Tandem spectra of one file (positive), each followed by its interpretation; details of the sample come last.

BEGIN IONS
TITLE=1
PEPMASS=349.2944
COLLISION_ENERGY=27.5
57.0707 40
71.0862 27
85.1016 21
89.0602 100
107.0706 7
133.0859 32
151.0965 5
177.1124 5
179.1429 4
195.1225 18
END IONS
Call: Likely 2-[2-[2-(2-undecoxyethoxy)ethoxy]ethoxy]ethanol, CCCCCCCCCCCOCCOCCOCCOCCO or a close isomer (C19H40O5, [M+H]+). Class: Organooxygen compounds. Estimated probability 0.71.
Ranked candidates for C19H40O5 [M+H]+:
2-[2-[2-(2-undecoxyethoxy)ethoxy]ethoxy]ethanol, CCCCCCCCCCCOCCOCCOCCOCCO: 0.71
other: 0.29

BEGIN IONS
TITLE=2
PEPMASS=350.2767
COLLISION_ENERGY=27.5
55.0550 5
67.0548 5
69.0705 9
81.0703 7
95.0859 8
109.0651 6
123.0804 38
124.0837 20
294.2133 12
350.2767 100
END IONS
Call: Low-mass fragments fit 95.0859 C7H11+, 81.0703 C6H9+, 69.0705 C5H9+.

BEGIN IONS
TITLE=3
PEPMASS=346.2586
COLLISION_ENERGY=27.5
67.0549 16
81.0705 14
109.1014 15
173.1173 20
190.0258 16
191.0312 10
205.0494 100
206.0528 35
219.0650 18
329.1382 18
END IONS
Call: Ion formula probably C18H36NO5+. Some main peaks are unassigned, so the spectrum may be mixed.

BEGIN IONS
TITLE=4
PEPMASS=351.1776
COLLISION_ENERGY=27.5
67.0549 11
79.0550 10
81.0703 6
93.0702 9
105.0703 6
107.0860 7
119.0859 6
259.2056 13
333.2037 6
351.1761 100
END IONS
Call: Ion formula probably C17H28NaO6+. The call may need more than this one scan. Estimated probability 0.62.

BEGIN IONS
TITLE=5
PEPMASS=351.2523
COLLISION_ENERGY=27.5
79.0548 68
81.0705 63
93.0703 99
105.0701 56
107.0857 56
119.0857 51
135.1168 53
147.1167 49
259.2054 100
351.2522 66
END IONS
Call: C21H35O4+; most likely C21H34O4 as [M+H]+. No structure assigned. Estimated probability 0.93.

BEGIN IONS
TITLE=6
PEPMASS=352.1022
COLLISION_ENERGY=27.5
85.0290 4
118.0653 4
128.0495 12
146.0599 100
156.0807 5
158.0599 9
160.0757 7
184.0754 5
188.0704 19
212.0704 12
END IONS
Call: Ion formula probably C16H18NO8+. Estimated probability 0.82.

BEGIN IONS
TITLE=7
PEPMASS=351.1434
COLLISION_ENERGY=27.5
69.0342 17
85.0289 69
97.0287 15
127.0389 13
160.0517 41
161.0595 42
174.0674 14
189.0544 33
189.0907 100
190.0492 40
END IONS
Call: Neutral losses: C6H10O5 to 189.0907. C18H23O7+; most likely C18H22O7 as [M+H]+. No structure assigned. Estimated probability 0.81.

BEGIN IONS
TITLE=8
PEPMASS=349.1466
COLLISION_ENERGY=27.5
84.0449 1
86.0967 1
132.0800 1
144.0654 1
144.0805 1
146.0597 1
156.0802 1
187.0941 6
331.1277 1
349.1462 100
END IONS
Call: Neutral losses: C6H10O5 to 187.0941. Low-mass fragments fit 144.0654 C6H10NO3+, 86.0967 C5H12N+, 84.0449 C4H6NO+.

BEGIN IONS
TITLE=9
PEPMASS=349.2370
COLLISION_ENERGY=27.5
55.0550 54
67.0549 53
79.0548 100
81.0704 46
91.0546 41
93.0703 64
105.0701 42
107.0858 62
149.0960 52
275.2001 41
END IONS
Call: A weak lead: MG 18:4;O, C21H34O5, [M+H-H2O]+. Estimated probability 0.57.

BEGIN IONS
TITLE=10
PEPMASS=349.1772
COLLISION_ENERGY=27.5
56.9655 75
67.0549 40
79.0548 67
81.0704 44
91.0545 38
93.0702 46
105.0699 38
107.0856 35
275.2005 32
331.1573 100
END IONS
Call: C18H30KO4+; most likely C18H30O4 as [M+K]+. No structure assigned. Estimated probability 0.91.

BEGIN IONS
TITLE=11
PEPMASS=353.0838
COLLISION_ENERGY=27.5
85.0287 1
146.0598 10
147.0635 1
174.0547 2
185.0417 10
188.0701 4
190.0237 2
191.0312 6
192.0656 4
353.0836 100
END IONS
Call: Neutral losses: C6H10O5 to 191.0312. Composition C14H18NaO9+; not identified further.

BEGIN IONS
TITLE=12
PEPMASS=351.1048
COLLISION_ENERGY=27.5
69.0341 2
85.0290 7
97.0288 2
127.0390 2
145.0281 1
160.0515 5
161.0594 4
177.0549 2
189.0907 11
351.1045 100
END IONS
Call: Low-mass fragments fit 97.0288 C5H5O2+, 85.0290 C4H5O2+, 69.0341 C4H5O+. Candidate ion formulas, none certain: C21H19O3S+ (score 0.51, explains 90%); C15H20NaO8+ (score 0.23, explains 90%).

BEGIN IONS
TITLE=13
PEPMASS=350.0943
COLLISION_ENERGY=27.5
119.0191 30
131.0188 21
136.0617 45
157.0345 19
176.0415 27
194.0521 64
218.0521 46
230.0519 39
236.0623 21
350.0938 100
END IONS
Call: Neutral losses: C5H8O4 to 218.0521.

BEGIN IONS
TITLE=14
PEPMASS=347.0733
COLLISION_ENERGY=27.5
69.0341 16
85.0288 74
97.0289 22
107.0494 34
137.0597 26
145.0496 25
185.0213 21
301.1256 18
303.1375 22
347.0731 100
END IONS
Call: Neutral losses: C6H10O5 to 185.0213. Low-mass fragments fit 107.0494 C7H7O+, 97.0289 C5H5O2+, 85.0288 C4H5O2+.

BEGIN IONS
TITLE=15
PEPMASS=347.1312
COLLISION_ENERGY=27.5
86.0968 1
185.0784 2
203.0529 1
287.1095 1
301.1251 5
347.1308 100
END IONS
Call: Neutral losses: CH2O2 to 301.1251, C2H4O2 to 287.1095, C6H10O5 to 185.0784. Low-mass fragments fit 86.0968 C5H12N+.

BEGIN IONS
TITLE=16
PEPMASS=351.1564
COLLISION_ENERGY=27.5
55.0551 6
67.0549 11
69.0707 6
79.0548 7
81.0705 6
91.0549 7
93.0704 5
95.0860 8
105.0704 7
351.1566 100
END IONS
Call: Ion formula probably C20H24NaO4+. Estimated probability 0.61.
Ranked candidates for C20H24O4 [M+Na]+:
Triptoquinone A, CC1=C(C(=O)O)CCC2(C)C3=C(CCC12)C(=O)C(C(C)C)=CC3=O: 0.16
other: 0.84

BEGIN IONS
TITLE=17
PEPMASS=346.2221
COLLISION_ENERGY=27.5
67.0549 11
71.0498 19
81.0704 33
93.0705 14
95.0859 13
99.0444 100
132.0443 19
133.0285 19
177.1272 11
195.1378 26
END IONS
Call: Ion formula probably C17H32NO6+. Estimated probability 0.61.

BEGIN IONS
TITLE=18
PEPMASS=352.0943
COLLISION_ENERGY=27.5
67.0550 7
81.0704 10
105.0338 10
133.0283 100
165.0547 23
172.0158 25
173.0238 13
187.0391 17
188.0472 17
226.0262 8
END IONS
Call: Low-mass fragments fit 81.0704 C6H9+, 67.0550 C5H7+. Candidate ion formulas, none certain: C16H19NO6P+ (score 0.30, explains 97%).

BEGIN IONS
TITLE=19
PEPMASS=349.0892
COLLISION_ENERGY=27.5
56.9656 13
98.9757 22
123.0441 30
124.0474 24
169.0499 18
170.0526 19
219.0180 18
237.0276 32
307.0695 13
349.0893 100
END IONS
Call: Low-mass fragments fit 123.0441 C7H7O2+.

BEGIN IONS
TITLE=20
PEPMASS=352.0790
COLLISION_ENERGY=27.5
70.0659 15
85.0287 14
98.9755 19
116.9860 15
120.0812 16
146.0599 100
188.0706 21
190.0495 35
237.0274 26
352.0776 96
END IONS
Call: Low-mass fragments fit 120.0812 C8H10N+, 85.0287 C4H5O2+, 70.0659 C4H8N+. Commonly read as 120.0812 (phenylalanine immonium), though other structures fit.

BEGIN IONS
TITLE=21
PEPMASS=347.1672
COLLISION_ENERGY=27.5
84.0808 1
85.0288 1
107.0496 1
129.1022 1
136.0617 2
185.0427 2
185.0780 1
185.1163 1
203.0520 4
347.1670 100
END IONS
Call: Low-mass fragments fit 107.0496 C7H7O+, 85.0288 C4H5O2+, 84.0808 C5H10N+. Commonly read as 84.0808 (lysine or pipecolate immonium), though other structures fit.

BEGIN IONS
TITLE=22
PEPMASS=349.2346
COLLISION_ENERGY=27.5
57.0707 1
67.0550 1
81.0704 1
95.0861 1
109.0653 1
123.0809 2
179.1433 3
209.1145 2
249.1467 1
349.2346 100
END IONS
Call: Ion formula probably C19H34NaO4+. Estimated probability 0.60.

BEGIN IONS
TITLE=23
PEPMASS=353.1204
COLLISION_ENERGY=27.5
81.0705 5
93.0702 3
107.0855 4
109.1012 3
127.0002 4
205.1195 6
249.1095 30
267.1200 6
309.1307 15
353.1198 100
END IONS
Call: Neutral losses: CO2 to 309.1307, C3H2O3 to 267.1200. Ion formula probably C15H22NaO8+. Estimated probability 0.84.

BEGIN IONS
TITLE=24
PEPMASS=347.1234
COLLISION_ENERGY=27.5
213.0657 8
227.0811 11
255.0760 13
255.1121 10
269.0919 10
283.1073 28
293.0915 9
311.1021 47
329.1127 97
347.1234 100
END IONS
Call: Neutral losses: H2O to 329.1127, 2 H2O to 311.1021, CH2O2 + H2O to 283.1073. C17H19N2O6+; most likely C17H18N2O6 as [M+H]+. No structure assigned. Estimated probability 0.87.
Ranked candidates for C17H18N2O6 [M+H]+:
O=Cc1cc(CCC(=O)O)c(Cc2[nH]c(C=O)cc2CCC(=O)O)[nH]1: 0.20
other: 0.80

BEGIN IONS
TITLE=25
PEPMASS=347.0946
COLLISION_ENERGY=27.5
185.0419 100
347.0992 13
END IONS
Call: Neutral losses: C6H10O5 to 185.0419. Ion formula probably C12H20NaO10+. Estimated probability 0.76.

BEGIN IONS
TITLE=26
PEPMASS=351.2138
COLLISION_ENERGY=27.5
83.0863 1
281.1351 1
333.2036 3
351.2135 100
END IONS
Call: Neutral losses: H2O to 333.2036. Ion formula probably C18H32NaO5+. Estimated probability 0.83.

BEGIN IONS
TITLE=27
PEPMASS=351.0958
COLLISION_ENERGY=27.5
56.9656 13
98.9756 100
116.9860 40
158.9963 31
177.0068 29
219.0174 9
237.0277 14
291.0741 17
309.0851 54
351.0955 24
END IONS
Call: Reads as calcium adduct ion (CaC12H23O9+). Estimated probability 0.72.

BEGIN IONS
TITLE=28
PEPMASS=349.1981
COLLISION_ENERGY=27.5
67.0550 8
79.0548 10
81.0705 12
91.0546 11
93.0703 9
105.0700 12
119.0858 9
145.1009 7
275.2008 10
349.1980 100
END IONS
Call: C18H30NaO5+; most likely C18H30O5 as [M+Na]+. No structure assigned. Estimated probability 0.81.

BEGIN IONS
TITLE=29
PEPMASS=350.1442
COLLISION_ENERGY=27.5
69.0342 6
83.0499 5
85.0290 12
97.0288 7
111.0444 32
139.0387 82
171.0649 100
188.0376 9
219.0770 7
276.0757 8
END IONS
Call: Tentatively COc1ccc(O)c(OC2OC(CO)C(O)C(O)C2O)c1OC or a related isomer (C14H20O9, [M+NH4]+). Class: Organooxygen compounds. Estimated probability 0.51.
Ranked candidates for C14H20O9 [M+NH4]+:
Koaburaside, COc1cc(OC2OC(CO)C(O)C(O)C2O)cc(OC)c1O: 0.23
Leonuriside A, COc1cc(O)cc(OC)c1OC1OC(CO)C(O)C(O)C1O: 0.10
COc1ccc(O)c(OC2OC(CO)C(O)C(O)C2O)c1OC: 0.05
other: 0.62

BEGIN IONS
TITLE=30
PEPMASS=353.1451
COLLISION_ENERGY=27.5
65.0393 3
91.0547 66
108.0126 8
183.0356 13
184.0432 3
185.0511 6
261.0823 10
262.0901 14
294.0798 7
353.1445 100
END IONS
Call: Best structure, with high confidence: Benzyltriphenylphosphonium, c1ccc(C[P+](c2ccccc2)(c2ccccc2)c2ccccc2)cc1 (C25H22P, [M]+).

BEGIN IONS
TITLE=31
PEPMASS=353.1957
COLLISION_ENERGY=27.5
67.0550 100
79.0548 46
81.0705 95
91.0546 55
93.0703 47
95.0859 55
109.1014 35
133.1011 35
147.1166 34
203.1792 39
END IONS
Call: Low-mass fragments fit 91.0546 C7H7+, 81.0705 C6H9+, 67.0550 C5H7+. Commonly read as 91.0546 (benzyl or tropylium), though other structures fit. Candidate ion formulas, none certain: C19H29O6+ (score 0.87, explains 100%). The first would be C19H28O6 as [M+H]+.

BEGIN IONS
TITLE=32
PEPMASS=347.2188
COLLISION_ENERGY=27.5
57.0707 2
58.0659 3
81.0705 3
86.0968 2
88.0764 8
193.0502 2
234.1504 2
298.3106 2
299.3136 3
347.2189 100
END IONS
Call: Low-mass fragments fit 88.0764 C4H10NO+, 81.0705 C6H9+, 58.0659 C3H8N+.

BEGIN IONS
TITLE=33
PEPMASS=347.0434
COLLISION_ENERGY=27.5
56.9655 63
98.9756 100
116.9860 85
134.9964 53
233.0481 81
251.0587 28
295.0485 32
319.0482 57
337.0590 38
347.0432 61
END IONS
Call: Neutral losses: CO to 319.0482.

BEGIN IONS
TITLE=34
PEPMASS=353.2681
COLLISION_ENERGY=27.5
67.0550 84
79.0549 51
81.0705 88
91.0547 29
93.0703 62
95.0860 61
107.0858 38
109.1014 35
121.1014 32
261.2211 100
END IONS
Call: A weak lead: MG 18:3, C21H36O4, [M+H]+. Estimated probability 0.57.

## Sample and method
Species named by the depositors: Clematis chinensis
MS platform: Q Exactive
Project: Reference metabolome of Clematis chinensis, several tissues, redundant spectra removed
